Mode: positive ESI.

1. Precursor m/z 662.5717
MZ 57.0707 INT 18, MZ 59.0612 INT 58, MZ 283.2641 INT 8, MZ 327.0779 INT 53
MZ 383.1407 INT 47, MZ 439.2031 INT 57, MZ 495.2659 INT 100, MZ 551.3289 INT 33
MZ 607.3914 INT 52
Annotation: Best ion formula, uncertain: C41H76NO5+. Much of the strong signal is not assigned to this ion. RT = 9.6 min

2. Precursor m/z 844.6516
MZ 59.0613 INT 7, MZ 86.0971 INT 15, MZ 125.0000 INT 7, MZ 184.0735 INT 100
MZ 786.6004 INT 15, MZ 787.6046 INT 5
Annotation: Small ions: 86.0971 C5H12N+, 59.0613 C2H7N2+. No formula scored well. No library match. RT = 9.6 min

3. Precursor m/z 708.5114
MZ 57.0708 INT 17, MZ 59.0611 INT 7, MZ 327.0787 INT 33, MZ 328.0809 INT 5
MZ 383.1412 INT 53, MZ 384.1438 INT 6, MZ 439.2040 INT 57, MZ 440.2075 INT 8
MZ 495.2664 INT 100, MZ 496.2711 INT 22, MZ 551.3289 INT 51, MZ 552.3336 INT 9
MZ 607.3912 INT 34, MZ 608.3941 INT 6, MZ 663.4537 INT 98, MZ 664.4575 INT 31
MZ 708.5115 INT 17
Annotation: Mass differences fit C2H7N to 663.4537. Small ions: 59.0611 C2H7N2+, 57.0708 C4H9+. No formula scored well. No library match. RT = 9.5 min

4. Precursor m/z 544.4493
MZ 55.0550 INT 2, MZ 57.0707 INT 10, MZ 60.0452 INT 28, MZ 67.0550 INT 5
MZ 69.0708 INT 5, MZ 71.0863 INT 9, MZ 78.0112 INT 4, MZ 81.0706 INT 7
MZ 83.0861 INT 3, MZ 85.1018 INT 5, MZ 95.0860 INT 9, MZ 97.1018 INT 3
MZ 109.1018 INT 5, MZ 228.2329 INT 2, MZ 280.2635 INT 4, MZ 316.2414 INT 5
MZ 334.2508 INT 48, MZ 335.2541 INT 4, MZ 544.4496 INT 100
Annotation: Ranked ion formulas (unconfirmed): C31H63NO4P+, score 0.73. If right, neutral C31H62NO4P, [M+H]+. Under C31H63NO4P+: fragment formulas: 334.2508 C17H37NO3P+, 280.2635 C18H34NO+, 228.2329 C14H30NO+, 109.1018 C8H13+, 97.1018 C7H13+, 95.0860 C7H11+, 85.1018 C6H13+, 83.0861 C6H11+, 81.0706 C6H9+, 71.0863 C5H11+, 69.0708 C5H9+, 67.0550 C5H7+, 60.0452 C2H6NO+, 57.0707 C4H9+, 55.0550 C4H7+. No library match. RT = 9.5 min

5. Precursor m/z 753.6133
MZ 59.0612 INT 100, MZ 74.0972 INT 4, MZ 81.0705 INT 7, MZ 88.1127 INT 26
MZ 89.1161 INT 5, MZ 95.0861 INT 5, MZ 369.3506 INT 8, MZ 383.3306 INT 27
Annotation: Small ions: 88.1127 C5H14N+, 81.0705 C6H9+, 59.0612 C2H7N2+. No formula scored well. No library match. RT = 9.6 min

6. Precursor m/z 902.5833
MZ 67.0551 INT 6 "C5H7+", MZ 71.0737 INT 6, MZ 71.0864 INT 5 "C5H11+", MZ 81.0707 INT 7 "C6H9+"
MZ 86.0971 INT 37 "C5H12N+", MZ 91.9356 INT 4, MZ 93.0706 INT 7 "C7H9+", MZ 95.0859 INT 6 "C7H11+"
MZ 146.9819 INT 67 "C2H5NaO4P+", MZ 184.0737 INT 14, MZ 629.5504 INT 12, MZ 651.5339 INT 27
MZ 652.5331 INT 7, MZ 775.5254 INT 10, MZ 834.5986 INT 100, MZ 835.6024 INT 27
Annotation: Best ion formula, uncertain: C49H86NNaO10P+. This ion alone may not settle the call. RT = 9.6 min

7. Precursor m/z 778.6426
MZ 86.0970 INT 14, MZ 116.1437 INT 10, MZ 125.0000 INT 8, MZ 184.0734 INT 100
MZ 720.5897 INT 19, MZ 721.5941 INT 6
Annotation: Small ions: 116.1437 C7H18N+, 86.0970 C5H12N+. No formula scored well. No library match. RT = 9.6 min

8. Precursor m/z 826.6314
MZ 86.0971 INT 14 "C5H12N+", MZ 125.0001 INT 8 "C2H6O4P+", MZ 184.0735 INT 100, MZ 185.0772 INT 4
MZ 544.3401 INT 18 "C28H51NO7P+", MZ 794.6071 INT 4 "C46H85NO7P+ loss of CH4O"
Annotation: Best ion formula, uncertain: C47H89NO8P+. Likely class: Glycerophospholipids. RT = 9.5 min

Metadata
Species: Homo sapiens
Extract: chloroform/methanol (2:1)
Material: plasma
Data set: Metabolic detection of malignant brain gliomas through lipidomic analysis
